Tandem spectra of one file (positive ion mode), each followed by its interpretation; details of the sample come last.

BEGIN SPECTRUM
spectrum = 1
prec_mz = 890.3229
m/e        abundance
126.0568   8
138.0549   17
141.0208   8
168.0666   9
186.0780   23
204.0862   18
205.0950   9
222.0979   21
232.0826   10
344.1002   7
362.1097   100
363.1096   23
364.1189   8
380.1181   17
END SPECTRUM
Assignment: Ion formula probably C34H56N3O24+. Estimated probability 0.58. Retention 0.4 min.
Fragment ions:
138.0549 C7H8NO2+
168.0666 C8H10NO3+
204.0862 C8H14NO5+
222.0979 C8H16NO6+
232.0826 C9H14NO6+
362.1097 C14H20NO10+
363.1096 C18H19O8+

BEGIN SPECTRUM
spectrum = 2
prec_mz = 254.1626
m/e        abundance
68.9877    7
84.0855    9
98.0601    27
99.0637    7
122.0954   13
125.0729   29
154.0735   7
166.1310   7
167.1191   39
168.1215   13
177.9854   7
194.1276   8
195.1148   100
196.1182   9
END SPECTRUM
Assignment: Low-mass fragments fit 167.1191 C9H15N2O+. Retention 0.7 min.

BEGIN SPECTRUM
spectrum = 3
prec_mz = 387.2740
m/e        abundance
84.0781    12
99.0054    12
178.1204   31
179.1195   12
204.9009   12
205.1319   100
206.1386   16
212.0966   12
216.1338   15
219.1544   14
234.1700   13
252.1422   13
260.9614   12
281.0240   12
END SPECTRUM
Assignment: Ion formula probably C20H36N4NaO2+. A better scan would help confirm this. Estimated probability 0.76. Retention 3.8 min.
Fragment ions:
178.1204 C9H17NNaO+

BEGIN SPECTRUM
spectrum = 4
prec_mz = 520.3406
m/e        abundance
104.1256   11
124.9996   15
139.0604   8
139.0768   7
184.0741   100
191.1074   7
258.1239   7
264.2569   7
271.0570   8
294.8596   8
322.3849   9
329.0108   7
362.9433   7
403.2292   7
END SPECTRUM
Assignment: Tentatively the lipid LPC 18:2 (C26H50NO7P, [M+H]+). Estimated probability 0.58. Retention 6.4 min.
Fragment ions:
124.9996 C2H6O4P+
184.0741 C5H15NO4P+
191.1074 C12H15O2+
258.1239 C12H21NO3P+

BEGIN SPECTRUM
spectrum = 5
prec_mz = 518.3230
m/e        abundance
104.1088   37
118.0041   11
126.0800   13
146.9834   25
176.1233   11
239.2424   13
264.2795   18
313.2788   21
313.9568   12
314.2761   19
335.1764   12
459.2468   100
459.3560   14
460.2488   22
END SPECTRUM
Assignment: Likely the lipid LPC 16:0 (C24H50NO7P, [M+Na]+). Estimated probability 0.79. Retention 6.7 min.
Fragment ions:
146.9834 C4H4O4P+
459.2468 C21H41NaO7P+ loss of C3H9N

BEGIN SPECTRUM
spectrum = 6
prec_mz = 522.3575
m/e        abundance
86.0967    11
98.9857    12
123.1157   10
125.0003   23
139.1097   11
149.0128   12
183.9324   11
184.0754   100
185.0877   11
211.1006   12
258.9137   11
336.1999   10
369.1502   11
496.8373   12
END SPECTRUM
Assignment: Ion formula probably C26H53NO7P+. Estimated probability 0.60. Retention 6.8 min.
Fragment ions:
86.0967 C5H12N+
123.1157 C9H15+
125.0003 C2H6O4P+
184.0754 C12H10NO+

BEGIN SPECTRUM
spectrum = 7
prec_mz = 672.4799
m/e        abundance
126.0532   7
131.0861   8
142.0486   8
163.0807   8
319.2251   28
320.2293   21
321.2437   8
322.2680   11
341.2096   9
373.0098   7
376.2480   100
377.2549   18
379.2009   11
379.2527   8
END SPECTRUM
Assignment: Ion formula probably C40H66NO7+. A better scan would help confirm this. Estimated probability 0.75. Retention 6.9 min.
Fragment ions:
131.0861 C10H11+
142.0486 C6H8NO3+
319.2251 C20H31O3+
321.2437 C20H33O3+
341.2096 C22H29O3+
376.2480 C22H34NO4+
377.2549 C19H37O7+

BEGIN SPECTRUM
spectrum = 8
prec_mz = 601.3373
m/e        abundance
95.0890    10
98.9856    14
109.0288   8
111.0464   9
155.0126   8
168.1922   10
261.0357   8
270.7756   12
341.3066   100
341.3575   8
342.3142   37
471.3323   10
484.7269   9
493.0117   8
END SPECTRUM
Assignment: Tentatively the lipid LPI 18:0 (C27H53O12P, [M+H]+). Estimated probability 0.58. Retention 7.0 min.
Fragment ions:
109.0288 C6H5O2+
341.3066 C21H41O3+
471.3323 C26H47O7+

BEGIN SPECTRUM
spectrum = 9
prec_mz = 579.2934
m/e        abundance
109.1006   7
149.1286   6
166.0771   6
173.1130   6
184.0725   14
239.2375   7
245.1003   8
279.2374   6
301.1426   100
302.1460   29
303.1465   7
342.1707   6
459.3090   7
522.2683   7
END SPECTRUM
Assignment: Ion formula probably C32H44NaO8+. Estimated probability 0.57. Retention 7.3 min.
Fragment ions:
109.1006 C8H13+
239.2375 C16H31O+

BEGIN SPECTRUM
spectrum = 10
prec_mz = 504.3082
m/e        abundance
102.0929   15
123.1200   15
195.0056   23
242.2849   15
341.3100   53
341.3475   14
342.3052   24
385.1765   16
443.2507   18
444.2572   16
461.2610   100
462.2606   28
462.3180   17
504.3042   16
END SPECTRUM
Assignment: Likely the lipid LPE 18:0 (C23H48NO7P, [M+Na]+). Estimated probability 0.73. Retention 7.3 min.
Fragment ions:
242.2849 C16H36N+
443.2507 C21H41NaO6P+ loss of C2H7NO
461.2610 C21H43NaO7P+ loss of C2H5N
462.2606 C20H42NNaO7P+ loss of C3H6
504.3042 precursor

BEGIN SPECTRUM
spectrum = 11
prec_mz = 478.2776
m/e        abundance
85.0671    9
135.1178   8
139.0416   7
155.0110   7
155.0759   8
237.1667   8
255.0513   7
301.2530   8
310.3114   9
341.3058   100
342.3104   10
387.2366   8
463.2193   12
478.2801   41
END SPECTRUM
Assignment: Low-mass fragments fit 135.1178 C10H15+. Tentative formulas, best first: C22H44N3O4S2+ (86% of fragment height). Retention 7.3 min.

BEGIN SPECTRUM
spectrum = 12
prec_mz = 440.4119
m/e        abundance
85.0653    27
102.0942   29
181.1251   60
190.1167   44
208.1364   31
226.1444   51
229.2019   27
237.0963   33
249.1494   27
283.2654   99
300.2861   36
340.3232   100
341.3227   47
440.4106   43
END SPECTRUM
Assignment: Ion formula probably C27H54NO3+. A better scan would help confirm this. Retention 7.8 min.

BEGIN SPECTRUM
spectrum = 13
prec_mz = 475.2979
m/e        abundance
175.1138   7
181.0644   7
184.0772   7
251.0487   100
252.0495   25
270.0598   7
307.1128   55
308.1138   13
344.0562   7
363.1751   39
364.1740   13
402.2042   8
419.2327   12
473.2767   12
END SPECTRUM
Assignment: Likely formula C28H43O4P ([M+H]+, ion C28H44O4P+). Retention 8.1 min.

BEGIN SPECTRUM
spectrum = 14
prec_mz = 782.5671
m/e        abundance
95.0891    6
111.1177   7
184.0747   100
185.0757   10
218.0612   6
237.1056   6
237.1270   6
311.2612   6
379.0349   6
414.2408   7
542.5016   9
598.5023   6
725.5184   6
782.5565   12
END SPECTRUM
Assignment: Ion formula probably C44H81NO8P+. Estimated probability 0.69. Retention 8.2 min.
Fragment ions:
111.1177 C8H15+
218.0612 C15H8NO+

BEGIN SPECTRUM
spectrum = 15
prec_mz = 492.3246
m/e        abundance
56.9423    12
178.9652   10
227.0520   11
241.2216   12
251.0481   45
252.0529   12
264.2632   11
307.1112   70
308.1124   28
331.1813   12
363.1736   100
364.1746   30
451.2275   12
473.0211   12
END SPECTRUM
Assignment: Ion formula probably C28H47NO4P+. Retention 8.2 min.

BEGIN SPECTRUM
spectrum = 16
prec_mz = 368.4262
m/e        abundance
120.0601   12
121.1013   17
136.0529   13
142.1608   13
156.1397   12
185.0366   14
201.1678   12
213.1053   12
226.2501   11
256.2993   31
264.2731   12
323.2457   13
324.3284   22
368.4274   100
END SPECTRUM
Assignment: Likely formula C25H54N ([M]+, ion C25H54N+). Some main peaks are unassigned, so the spectrum may be mixed. Retention 8.3 min.

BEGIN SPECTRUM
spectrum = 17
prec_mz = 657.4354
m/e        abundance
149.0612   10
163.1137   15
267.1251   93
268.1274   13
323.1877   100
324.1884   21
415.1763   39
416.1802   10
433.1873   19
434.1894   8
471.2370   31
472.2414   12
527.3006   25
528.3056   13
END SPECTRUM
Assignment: [M+H]+ of C39H60O8; best candidate, uncertain: CC(C)(C)c1cc(CCC(=O)OCC(CO)(CO)COC(=O)CCc2cc(C(C)(C)C)c(O)c(C(C)(C)C)c2)cc(C(C)(C)C)c1O. Estimated probability 0.63. Retention 8.5 min.
Fragment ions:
267.1251 C14H19O5+
323.1877 C18H27O5+
415.1763 C23H27O7+
433.1873 C23H29O8+
471.2370 C27H35O7+
527.3006 C31H43O7+
Ranked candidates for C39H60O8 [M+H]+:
CC(C)(C)c1cc(CCC(=O)OCC(CO)(CO)COC(=O)CCc2cc(C(C)(C)C)c(O)c(C(C)(C)C)c2)cc(C(C)(C)C)c1O 0.63
CC(C)(C)c1cc(CCC(=O)OCC(C)(COC(=O)CCc2cc(C(C)(C)C)c(O)c(C(C)(C)C)c2)C(O)O)cc(C(C)(C)C)c1O 0.07
none of these 0.30

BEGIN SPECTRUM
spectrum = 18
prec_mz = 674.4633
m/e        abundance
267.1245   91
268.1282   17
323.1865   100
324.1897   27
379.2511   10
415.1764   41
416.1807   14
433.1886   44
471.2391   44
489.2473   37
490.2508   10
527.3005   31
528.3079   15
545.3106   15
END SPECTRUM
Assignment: [M+NH4]+ of C39H60O8, probably CC(C)(C)c1cc(CCC(=O)OCC(CO)(CO)COC(=O)CCc2cc(C(C)(C)C)c(O)c(C(C)(C)C)c2)cc(C(C)(C)C)c1O. Estimated probability 0.77. Retention 8.5 min.
Fragment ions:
267.1245 C14H19O5+
323.1865 C18H27O5+
433.1886 C23H29O8+
489.2473 C27H37O8+
545.3106 C31H45O8+
Ranked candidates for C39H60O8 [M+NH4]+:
CC(C)(C)c1cc(CCC(=O)OCC(CO)(CO)COC(=O)CCc2cc(C(C)(C)C)c(O)c(C(C)(C)C)c2)cc(C(C)(C)C)c1O 0.77
none of these 0.23

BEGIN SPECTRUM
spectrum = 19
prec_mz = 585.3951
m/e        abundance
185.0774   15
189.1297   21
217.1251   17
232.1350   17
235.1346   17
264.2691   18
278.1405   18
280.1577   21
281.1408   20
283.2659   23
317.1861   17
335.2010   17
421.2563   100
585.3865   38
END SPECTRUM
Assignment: No annotation. Retention 8.8 min.

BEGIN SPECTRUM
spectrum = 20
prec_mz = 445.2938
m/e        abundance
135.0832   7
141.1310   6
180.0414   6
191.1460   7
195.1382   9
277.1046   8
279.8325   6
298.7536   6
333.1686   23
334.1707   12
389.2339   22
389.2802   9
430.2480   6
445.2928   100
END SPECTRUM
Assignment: Ion formula probably C25H42NaO5+. Another ion of the same compound would help confirm this. Retention 9.0 min.

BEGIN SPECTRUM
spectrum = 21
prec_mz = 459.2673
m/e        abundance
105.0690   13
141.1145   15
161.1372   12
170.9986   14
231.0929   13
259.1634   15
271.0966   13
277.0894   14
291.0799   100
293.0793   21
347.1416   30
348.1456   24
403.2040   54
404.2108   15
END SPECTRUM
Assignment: Precursor loses C4H8 to 403.2040. Retention 9.1 min.

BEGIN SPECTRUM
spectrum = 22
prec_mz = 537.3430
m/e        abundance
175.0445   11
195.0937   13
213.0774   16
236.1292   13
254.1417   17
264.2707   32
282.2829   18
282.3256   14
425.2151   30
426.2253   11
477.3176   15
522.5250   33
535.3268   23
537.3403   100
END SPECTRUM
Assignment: Ion formula probably C28H50NaO8+. The call may need more than this one scan. Retention 9.2 min.

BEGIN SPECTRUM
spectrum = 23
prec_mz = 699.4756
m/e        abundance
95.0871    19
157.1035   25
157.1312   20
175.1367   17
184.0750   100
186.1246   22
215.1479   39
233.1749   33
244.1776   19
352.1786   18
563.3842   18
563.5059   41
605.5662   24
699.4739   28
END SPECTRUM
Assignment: Ion formula probably C37H68N2O8P+. Retention 9.2 min.
Fragment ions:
184.0750 C12H10NO+
233.1749 C12H25O4+
699.4739 precursor

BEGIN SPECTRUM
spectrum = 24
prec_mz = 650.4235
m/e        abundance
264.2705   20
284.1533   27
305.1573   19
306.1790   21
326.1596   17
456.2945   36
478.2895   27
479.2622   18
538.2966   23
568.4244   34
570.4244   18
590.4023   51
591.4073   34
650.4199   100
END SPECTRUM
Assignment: Precursor loses C2H4O2 to 590.4023. Retention 9.3 min.

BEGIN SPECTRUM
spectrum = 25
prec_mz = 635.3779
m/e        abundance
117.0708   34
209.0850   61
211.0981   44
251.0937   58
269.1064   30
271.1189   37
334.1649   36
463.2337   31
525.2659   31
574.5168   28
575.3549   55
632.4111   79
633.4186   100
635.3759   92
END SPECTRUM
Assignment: Precursor loses C2H4O2 to 575.3549. Low-mass fragments fit 117.0708 C9H9+. Retention 9.4 min.

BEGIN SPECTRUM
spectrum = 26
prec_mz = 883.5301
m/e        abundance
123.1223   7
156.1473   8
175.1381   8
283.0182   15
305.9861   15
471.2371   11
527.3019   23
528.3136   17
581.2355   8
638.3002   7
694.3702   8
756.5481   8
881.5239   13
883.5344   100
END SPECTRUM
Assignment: Tentatively the lipid PI 36:3 (C45H81O13P, [M+Na]+). Estimated probability 0.58. Retention 9.4 min.
Fragment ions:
283.0182 C6H13NaO9P+
883.5344 precursor

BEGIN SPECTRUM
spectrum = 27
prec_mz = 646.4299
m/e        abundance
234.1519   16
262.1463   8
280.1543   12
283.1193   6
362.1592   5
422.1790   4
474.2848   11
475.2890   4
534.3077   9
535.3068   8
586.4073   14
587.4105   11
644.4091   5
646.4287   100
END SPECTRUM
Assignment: Precursor loses C2H4O2 to 586.4073. Retention 9.6 min.

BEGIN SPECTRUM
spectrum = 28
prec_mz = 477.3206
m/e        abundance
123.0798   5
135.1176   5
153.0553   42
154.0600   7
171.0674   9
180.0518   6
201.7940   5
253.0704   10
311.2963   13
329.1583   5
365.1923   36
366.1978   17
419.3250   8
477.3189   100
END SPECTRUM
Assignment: Low-mass fragments fit 135.1176 C10H15+. Retention 9.6 min.

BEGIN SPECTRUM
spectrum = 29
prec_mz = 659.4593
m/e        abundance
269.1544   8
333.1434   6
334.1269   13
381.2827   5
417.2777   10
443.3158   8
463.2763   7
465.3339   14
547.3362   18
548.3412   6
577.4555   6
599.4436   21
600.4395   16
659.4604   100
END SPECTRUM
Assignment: Likely formula C36H64N2O7 ([M+Na]+, ion C36H64N2NaO7+). A better scan would help confirm this. Estimated probability 0.84. Retention 9.7 min.
Fragment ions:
269.1544 C18H21O2+
381.2827 C19H41O7+
417.2777 C24H37N2O4+
463.2763 C23H40N2NaO6+
547.3362 C28H48N2NaO7+
659.4604 precursor

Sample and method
Study organism: Homo sapiens
MS platform: maXis
Preparation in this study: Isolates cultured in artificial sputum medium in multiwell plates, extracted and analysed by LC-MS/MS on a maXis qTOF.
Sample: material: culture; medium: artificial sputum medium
Dataset: CF Strains ASM Media
Accession: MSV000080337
